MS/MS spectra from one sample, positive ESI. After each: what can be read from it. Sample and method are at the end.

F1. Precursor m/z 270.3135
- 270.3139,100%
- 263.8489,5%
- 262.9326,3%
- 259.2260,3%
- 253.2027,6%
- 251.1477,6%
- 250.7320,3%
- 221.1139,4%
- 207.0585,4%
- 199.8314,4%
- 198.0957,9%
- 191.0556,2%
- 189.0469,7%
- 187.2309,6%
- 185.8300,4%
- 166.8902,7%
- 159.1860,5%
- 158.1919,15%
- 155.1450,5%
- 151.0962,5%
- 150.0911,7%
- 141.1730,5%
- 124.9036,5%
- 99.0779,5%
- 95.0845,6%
Tentative composition C18H40N+. A better scan would help confirm this. RT 5.6 min.

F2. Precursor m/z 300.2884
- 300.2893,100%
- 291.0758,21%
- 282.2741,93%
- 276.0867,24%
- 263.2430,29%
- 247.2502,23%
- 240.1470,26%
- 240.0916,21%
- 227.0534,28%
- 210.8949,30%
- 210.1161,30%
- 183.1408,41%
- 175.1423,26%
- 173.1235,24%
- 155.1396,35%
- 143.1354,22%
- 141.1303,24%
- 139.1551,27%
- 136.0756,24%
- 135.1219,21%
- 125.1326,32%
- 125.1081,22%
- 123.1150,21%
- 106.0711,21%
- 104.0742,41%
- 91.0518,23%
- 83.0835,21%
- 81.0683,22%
Tentative composition C18H38NO2+. Much of the strong signal is not assigned to this ion. RT 5.6 min.

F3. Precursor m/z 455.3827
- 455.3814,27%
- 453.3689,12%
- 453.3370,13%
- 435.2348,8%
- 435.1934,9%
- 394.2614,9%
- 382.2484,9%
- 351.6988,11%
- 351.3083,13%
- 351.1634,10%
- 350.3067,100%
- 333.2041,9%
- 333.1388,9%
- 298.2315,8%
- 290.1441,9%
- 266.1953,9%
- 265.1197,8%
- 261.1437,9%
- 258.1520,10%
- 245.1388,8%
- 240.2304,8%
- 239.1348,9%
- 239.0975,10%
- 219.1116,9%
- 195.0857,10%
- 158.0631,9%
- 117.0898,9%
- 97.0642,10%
Tentative formulas, best first: C26H51N2O4+ (score 0.19, explains 32%). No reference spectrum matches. RT 5.7 min.

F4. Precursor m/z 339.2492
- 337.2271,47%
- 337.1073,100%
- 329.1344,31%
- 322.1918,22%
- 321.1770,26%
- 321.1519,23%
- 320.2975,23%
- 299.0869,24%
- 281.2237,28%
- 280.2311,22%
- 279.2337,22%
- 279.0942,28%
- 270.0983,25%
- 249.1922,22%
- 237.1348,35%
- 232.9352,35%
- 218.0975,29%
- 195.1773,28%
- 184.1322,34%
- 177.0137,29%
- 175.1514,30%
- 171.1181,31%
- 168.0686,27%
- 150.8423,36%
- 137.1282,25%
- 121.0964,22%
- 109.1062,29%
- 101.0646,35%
Tentative composition C18H36NaO4+. Another ion of the same compound would help confirm this. Much of the strong signal is not assigned to this ion. RT 5.7 min.

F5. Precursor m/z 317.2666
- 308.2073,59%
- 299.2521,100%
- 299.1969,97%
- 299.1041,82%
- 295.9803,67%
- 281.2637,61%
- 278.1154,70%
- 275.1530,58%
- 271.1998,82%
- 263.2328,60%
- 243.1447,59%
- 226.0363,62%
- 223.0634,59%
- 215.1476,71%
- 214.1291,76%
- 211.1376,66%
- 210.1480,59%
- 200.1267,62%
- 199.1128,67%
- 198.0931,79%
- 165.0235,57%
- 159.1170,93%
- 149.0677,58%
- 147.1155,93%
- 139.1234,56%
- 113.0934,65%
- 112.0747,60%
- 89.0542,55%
Tentative composition C18H37O4+. A better scan would help confirm this. Much of the strong signal is not assigned to this ion. RT 5.7 min.

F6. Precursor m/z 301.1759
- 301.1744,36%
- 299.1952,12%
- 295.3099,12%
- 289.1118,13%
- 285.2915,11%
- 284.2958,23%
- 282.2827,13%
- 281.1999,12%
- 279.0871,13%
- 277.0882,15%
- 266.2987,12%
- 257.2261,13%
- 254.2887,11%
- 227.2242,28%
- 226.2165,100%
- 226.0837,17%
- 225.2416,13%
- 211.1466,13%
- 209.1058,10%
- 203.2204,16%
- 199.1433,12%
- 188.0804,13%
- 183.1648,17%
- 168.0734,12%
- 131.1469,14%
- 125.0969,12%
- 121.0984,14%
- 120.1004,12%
By mass alone: 125.0969 C8H13O+, 120.1004 C5H14NO2+. No confident formula. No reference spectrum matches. RT 5.7 min.

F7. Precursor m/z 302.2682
- 302.2672,25% <precursor>
- 293.1305,4%
- 285.3006,7%
- 284.2925,42%
- 282.2771,4%
- 266.2792,6%
- 255.2761,4%
- 254.2892,10%
- 250.1304,4%
- 242.2272,4%
- 240.2360,3%
- 228.2183,3%
- 227.2186,32%
- 226.2146,100% <C14H28NO+ loss of C3H8O2>
- 199.1373,3%
- 163.0624,3%
- 120.1267,3%
- 120.1009,6% <C5H14NO2+>
- 91.0572,4%
- 83.0833,6%
Tentative composition C17H36NO3+. RT 5.7 min.

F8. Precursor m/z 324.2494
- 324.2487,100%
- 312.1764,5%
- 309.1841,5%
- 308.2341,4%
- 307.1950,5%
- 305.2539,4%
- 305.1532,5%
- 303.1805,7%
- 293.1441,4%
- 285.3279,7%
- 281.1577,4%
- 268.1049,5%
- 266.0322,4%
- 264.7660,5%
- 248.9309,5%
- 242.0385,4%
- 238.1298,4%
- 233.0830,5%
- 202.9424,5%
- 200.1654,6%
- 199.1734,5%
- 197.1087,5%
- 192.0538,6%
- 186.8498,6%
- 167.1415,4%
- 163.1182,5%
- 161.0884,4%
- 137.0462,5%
Tentative composition C17H35NNaO3+. Another ion of the same compound would help confirm this. RT 5.7 min.

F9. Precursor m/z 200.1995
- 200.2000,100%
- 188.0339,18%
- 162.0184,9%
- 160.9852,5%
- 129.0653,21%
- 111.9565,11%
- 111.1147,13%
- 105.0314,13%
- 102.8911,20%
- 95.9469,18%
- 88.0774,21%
Tentative composition C12H26NO+. A better scan would help confirm this. Much of the strong signal is not assigned to this ion. RT 5.8 min.

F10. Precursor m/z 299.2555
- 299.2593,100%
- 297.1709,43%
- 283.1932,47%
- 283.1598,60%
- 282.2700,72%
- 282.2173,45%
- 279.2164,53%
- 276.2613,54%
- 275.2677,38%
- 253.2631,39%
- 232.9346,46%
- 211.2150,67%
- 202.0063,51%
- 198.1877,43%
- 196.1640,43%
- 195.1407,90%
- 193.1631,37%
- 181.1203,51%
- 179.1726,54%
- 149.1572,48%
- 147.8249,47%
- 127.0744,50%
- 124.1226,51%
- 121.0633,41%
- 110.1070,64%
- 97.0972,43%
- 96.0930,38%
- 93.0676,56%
The ion is C18H35O3+. A better scan would help confirm this. Much of the strong signal is not assigned to this ion. RT 5.8 min.

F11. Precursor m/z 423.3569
- 423.3586,23% <precursor>
- 421.6845,4%
- 421.2683,4%
- 415.2676,4%
- 403.2915,4%
- 365.2356,5%
- 363.2855,5%
- 350.1081,5%
- 331.2072,4%
- 323.2959,5%
- 322.2930,9%
- 321.2968,26%
- 320.2925,100% <C21H38NO+>
- 311.1908,4%
- 305.2440,5%
- 283.0597,4%
- 282.1741,5%
- 279.1436,5%
- 278.1447,4%
- 271.3112,5% <C17H39N2+>
- 199.1349,4%
- 177.1615,5%
- 171.0684,4%
- 161.1241,6%
- 139.1419,5%
- 138.9286,4%
- 116.0829,5%
- 94.9875,4%
Tentative composition C25H47N2O3+. RT 5.8 min.

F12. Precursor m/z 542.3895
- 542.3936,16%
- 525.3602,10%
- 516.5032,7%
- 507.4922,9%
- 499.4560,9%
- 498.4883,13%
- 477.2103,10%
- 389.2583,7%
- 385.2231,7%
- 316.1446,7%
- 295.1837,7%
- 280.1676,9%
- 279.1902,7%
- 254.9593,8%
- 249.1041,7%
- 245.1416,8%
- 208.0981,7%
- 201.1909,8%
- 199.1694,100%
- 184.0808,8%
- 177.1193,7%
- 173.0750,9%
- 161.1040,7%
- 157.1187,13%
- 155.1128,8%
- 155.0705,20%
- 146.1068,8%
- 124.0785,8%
By mass alone: 155.0705 C8H11O3+. No confident formula. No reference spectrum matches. RT 5.8 min.

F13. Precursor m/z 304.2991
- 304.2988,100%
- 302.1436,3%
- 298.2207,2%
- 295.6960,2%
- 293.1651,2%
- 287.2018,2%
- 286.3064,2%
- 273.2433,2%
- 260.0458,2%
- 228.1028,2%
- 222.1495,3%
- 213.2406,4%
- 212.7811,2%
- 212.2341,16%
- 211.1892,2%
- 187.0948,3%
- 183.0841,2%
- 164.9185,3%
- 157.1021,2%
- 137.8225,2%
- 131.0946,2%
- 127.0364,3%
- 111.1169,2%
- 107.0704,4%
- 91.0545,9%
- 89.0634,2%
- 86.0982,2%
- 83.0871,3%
The ion is C21H38N+. RT 5.8 min.

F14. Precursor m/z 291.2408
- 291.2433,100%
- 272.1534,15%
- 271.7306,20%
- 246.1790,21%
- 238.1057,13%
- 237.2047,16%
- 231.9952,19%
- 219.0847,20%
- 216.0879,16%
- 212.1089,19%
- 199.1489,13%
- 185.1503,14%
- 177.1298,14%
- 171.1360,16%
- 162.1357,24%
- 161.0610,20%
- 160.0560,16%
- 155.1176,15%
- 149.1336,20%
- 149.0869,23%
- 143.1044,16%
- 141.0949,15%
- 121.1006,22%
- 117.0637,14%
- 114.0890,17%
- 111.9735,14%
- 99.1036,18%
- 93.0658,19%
By mass alone: 121.1006 C9H13+. No confident formula. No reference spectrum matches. RT 5.9 min.

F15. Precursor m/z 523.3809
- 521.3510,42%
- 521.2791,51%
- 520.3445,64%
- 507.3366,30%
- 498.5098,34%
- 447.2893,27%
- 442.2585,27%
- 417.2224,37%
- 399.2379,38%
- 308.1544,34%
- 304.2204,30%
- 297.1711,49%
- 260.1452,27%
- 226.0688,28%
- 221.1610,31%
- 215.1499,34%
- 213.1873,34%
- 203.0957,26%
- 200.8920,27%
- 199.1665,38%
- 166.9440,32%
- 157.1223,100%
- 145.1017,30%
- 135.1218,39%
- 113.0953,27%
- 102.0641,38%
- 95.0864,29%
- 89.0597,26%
Tentative composition C27H55O9+. A better scan would help confirm this. Much of the strong signal is not assigned to this ion. RT 5.9 min.

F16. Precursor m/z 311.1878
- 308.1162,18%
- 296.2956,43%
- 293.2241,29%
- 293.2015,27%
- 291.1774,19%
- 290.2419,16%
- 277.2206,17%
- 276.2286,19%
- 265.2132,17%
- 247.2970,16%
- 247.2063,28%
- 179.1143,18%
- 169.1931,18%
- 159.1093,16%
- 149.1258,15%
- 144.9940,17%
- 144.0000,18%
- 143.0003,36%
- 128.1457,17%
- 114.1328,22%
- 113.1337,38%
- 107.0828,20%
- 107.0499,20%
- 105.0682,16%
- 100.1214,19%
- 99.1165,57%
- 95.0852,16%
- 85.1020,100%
Tentatively C12-ae1s (tentative), CCCCCCCCCCCCOCCOS(=O)(=O)O or a related isomer (C14H30O5S, [M+H]+). Much of the strong signal is not assigned to this ion. RT 5.9 min.

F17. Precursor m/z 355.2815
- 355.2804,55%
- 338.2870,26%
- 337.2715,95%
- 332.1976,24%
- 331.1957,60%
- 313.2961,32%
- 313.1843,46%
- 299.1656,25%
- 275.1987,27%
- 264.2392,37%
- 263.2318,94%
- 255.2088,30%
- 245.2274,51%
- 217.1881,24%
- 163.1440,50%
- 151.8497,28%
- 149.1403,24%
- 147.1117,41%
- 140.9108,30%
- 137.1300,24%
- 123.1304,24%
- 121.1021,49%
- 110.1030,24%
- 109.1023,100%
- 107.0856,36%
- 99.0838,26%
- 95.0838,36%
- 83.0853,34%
Tentative composition C21H39O4+. Much of the strong signal is not assigned to this ion. RT 5.9 min.

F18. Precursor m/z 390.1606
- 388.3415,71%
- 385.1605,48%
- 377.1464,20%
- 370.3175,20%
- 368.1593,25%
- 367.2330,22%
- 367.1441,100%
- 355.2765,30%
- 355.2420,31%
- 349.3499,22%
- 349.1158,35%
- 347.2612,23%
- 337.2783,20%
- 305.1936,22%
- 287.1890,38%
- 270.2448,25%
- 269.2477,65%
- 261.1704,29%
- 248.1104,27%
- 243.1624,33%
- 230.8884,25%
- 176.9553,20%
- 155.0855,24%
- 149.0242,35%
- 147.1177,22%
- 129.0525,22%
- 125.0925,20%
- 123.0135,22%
By mass alone: 155.0855 C12H11+. No confident formula. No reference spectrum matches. RT 5.9 min.

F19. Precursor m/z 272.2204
- 272.2222,32% <precursor>
- 270.3158,17%
- 255.2292,10%
- 255.1867,6%
- 254.2099,4% <C15H28NO2+ loss of H2O>
- 237.2177,5%
- 230.0465,7%
- 221.1464,5%
- 219.8800,4%
- 199.1631,4%
- 195.1771,5%
- 195.1355,5%
- 183.1653,4%
- 171.1369,5% <C10H19O2+>
- 154.1335,5%
- 145.8667,4%
- 144.1408,5%
- 144.1217,5%
- 123.1175,6% <C9H15+>
- 121.1006,6% <C9H13+>
- 111.1211,4%
- 109.0998,4% <C8H13+>
- 102.9699,5%
- 95.0981,5%
- 95.0845,4% <C7H11+>
- 91.0561,11%
- 90.0557,100% <C3H8NO2+>
- 85.1032,5%
Ion C15H30NO3+, likely [M+H]+ of C15H29NO3; structure open. Likely class: Carboxylic acids and derivatives. RT 5.9 min.

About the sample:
Sample origin: Homo sapiens
Acquired on: maXis
Preparation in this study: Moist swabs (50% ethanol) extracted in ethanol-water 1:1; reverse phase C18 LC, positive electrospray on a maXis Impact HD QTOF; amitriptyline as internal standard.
Clinical group: healthy
Method: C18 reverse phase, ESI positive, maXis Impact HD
Material: skin swab, ring finger
Extract: ethanol-water (1:1)
Title: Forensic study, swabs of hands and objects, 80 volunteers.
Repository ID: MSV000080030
